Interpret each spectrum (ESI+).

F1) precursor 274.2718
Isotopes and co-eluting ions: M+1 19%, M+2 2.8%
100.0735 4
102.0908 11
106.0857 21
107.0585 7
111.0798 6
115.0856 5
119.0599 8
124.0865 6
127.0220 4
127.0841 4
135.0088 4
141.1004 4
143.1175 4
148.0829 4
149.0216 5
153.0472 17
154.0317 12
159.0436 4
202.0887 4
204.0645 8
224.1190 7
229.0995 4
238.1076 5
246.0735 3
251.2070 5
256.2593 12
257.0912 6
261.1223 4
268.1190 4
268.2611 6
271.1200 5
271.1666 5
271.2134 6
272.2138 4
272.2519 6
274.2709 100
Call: Best ion formula, uncertain: C16H36NO2+. Eluted at 1.9 min. Collision energy 19.

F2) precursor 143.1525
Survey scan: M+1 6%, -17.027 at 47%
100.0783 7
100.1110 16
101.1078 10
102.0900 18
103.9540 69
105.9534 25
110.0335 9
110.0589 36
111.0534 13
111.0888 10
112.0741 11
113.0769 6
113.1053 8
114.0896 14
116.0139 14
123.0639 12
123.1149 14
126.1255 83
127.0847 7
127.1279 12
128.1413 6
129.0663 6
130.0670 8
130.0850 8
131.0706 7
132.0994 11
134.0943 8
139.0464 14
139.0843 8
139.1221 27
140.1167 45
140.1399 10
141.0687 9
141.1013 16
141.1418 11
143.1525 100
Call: Precursor loses NH3 to 126.1255. Fragments with one fitting formula: 100.1110 C6H14N+. Eluted at 2.0 min. Collision energy 9.

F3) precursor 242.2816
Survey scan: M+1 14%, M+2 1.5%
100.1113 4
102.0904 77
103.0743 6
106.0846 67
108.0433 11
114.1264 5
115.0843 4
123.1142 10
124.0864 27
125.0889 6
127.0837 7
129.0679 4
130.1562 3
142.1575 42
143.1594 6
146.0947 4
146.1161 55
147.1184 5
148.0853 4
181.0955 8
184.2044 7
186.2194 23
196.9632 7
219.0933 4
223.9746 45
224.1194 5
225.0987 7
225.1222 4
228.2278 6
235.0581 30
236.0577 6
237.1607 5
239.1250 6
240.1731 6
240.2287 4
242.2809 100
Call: Best ion formula, uncertain: C16H36N+. This scan alone may not settle the call. Much of the strong signal is not assigned to this ion. Eluted at 1.6 min. Collision energy 17.

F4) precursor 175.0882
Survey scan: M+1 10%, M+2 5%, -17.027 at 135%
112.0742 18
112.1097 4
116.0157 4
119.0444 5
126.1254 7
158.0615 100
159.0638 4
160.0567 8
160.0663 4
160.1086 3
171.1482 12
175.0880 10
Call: Precursor loses NH3 to 158.0615. Tentative formulas, best first: C7H15N2OS+, score 0.27. Eluted at 2.3 min. Collision energy 12.

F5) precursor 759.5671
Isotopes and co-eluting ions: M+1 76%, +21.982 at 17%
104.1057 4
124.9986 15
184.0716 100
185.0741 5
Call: Likely the lipid PC 34:2 (C42H80NO8P, [M+H]+). The selected precursor is its M+1 isotope peak. Eluted at 1.9 min. Collision energy 58.3.

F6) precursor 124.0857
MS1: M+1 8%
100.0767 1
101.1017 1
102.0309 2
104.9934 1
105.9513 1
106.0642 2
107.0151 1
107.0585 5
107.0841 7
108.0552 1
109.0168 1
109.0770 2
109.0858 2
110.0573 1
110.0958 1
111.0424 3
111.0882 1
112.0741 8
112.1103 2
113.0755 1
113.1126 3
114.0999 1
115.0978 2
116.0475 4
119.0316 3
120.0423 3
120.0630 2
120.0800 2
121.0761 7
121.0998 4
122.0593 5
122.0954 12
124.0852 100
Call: Precursor loses NH3 to 107.0585. Fragments with one fitting formula: 107.0841 C8H11+, 107.0585 C6H7N2+. Eluted at 2.0 min. Collision energy 7.

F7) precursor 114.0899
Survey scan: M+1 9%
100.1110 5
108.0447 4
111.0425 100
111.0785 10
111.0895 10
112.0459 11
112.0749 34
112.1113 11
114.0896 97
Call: The ion is C6H12NO+. Possibly formed in the source. Eluted at 1.9 min. Collision energy 7.

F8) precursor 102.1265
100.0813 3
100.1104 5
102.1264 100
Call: Best ion formula, uncertain: C6H16N+. The spectrum may be mixed. Eluted at 1.6 min. Collision energy 6.

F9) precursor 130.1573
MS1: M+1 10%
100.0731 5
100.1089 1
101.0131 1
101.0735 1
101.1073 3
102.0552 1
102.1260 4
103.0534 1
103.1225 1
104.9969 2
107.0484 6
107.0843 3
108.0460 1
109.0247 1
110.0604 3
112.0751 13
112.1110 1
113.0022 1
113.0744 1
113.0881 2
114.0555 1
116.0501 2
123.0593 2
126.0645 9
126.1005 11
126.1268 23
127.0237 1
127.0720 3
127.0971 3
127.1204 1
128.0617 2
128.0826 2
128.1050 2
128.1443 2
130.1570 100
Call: Precursor loses C2H4 to 102.1260. Fragments with one fitting formula: 102.1260 C6H16N+. Eluted at 1.9 min. Collision energy 8.

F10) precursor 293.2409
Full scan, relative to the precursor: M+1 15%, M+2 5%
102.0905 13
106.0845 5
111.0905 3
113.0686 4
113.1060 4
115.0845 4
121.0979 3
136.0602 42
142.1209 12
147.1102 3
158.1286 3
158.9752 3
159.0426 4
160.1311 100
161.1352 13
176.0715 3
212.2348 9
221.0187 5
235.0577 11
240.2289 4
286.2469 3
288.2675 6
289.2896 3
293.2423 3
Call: Tentatively Edetol, CC(O)CN(CCN(CC(C)O)CC(C)O)CC(C)O or a related isomer (C14H32N2O4, [M+H]+). Eluted at 2.0 min. Collision energy 21.
Annotated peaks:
- 102.0905 = C5H12NO+ (C9H21NO3 lost)
- 106.0845 = C4H12NO2+ (C10H21NO2 lost)
- 136.0602 = C4H10NO4+ (C10H23N lost)
- 142.1209 = C8H16NO+ (C6H17NO3 lost)
- 160.1311 = C8H18NO2+ (C6H15NO2 lost)
- 293.2423 = C14H33N2O4+ (precursor)
Chance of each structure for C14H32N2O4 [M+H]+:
- Edetol, CC(O)CN(CCN(CC(C)O)CC(C)O)CC(C)O, p=42%
- OCCCN(CCCO)CCN(CCCO)CCCO, p=6%
- none of these, p=52%

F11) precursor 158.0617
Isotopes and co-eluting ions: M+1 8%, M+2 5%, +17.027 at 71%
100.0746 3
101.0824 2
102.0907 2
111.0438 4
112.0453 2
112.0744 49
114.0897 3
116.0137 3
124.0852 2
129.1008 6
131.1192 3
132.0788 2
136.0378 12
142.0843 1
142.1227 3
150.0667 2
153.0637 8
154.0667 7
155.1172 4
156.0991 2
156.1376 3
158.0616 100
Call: Tentative formulas, best first: C7H12NOS+, score 0.21. Eluted at 1.5 min. Collision energy 10.

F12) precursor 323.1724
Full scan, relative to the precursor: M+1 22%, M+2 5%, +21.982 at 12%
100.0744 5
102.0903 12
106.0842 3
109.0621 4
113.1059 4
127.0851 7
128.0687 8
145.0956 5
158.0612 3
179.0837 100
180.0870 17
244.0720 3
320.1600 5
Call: Best ion formula, uncertain: C20H23N2O2+. Eluted at 1.7 min. Collision energy 23.
Annotated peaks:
- 100.0744 = C5H10NO+
- 102.0903 = C5H12NO+
- 113.1059 = C6H13N2+
- 127.0851 = C6H11N2O+ (C14H12O lost)
- 128.0687 = C6H10NO2+ (C14H13N lost)
- 145.0956 = C6H13N2O2+ (C14H10 lost)
- 179.0837 = C14H11+ (C6H12N2O2 lost)
Chance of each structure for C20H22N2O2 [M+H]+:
- 9H-fluoren-9-ylmethyl 3-aminopiperidine-1-carboxylate, NC1CCCN(C(=O)OCC2c3ccccc3-c3ccccc32)C1, p=15%
- 9H-fluoren-9-ylmethyl N-piperidin-4-ylcarbamate, O=C(NC1CCNCC1)OCC1c2ccccc2-c2ccccc21, p=6%
- 9H-fluoren-9-ylmethyl 4-aminopiperidine-1-carboxylate, NC1CCN(C(=O)OCC2c3ccccc3-c3ccccc32)CC1, p=5%
- O=C(NCC1CCCN1)OCC1c2ccccc2-c2ccccc21, p=5%
- none of these, p=69%

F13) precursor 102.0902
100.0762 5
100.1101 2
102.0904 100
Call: The ion is C5H12NO+. This scan alone may not settle the call. The spectrum may be mixed. Eluted at 1.7 min. Collision energy 5.7.

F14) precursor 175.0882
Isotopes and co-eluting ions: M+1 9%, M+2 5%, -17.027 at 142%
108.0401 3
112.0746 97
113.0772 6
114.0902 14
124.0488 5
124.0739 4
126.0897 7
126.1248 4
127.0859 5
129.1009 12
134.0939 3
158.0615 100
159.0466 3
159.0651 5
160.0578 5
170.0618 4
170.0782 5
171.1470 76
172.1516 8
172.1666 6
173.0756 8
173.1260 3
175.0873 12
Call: Precursor loses NH3 to 158.0615. Fragments with one fitting formula: 127.0859 C6H11N2O+. Eluted at 1.5 min. Collision energy 12.

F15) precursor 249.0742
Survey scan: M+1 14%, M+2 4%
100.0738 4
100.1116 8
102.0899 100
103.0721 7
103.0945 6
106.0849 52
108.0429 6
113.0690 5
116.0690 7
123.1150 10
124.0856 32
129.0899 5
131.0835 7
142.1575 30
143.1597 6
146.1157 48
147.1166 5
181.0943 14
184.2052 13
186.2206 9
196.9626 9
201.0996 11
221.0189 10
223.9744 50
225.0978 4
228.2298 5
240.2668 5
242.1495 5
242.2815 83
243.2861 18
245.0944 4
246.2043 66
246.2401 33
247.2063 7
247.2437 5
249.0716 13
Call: Fragments with one fitting formula: 124.0856 C6H10N3+, 116.0690 C5H10NO2+, 106.0849 C4H12NO2+, 100.1116 C6H14N+. Eluted at 1.6 min. Collision energy 17.

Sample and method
Organism or sample type: Homo sapiens
Acquired on: Agilent 6550 QTOF
Material: follicular fluid
Method: HILIC positive mode
Sample: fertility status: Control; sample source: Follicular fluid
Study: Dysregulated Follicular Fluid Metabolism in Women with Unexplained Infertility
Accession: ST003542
